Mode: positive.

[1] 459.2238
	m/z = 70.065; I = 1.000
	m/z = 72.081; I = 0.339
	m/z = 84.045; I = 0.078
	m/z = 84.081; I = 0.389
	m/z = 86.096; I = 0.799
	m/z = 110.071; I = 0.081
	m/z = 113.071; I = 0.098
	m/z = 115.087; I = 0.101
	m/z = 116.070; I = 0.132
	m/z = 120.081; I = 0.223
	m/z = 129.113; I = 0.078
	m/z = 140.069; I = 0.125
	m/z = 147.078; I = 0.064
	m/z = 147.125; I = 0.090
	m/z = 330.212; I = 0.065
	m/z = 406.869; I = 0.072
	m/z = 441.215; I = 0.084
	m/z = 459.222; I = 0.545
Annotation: Tentative composition C23H31N4O6+. This spectrum alone may not be enough to confirm it. Estimated probability 0.54. RT = 3.0 min.
Chance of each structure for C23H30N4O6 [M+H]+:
  CC(=O)NCC(=O)N1CCCC1C(=O)NC(Cc1ccccc1)C(=O)N1CCCC1C(=O)O (in silico): 0.10
  not listed: 0.90

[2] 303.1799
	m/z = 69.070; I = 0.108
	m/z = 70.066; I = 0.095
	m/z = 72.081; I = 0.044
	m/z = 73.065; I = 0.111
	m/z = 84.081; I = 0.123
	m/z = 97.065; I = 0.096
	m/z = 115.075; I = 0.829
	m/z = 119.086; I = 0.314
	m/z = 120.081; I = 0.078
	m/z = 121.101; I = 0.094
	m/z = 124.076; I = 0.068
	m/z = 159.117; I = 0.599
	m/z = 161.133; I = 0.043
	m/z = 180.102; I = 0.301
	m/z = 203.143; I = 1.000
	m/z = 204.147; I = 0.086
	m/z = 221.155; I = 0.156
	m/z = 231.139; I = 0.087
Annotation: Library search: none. No formula scored well. Low-mass fragments fit 115.075 C6H11O2+, 84.081 C5H10N+, 73.065 C4H9O+. RT = 3.0 min

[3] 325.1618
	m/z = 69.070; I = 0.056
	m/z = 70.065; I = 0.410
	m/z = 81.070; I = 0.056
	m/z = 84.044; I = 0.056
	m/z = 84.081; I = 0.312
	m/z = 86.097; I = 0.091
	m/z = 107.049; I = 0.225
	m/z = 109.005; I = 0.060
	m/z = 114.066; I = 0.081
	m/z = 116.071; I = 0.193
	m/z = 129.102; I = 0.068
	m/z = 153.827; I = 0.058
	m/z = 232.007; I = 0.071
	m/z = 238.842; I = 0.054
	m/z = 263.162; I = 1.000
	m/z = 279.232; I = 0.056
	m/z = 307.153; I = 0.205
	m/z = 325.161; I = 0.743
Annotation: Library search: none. Formula candidates: C13H21N6O4+ 0.80. The first would be C13H20N6O4 as [M+H]+. Precursor loses H2O to 307.153. Low-mass fragments fit 107.049 C7H7O+, 84.081 C5H10N+, 70.065 C4H8N+. Possible markers: 84.081 (lysine or pipecolate immonium), 70.065 (proline immonium). RT = 3.0 min

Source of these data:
Organism: Mus musculus
Acquired on: Q Exactive
Preparation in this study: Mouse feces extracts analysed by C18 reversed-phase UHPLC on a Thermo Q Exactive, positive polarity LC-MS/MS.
Medium: normal chow diet
Genotype: Fpr1 knockout
Material: feces
Data set: SEED - Fpr1
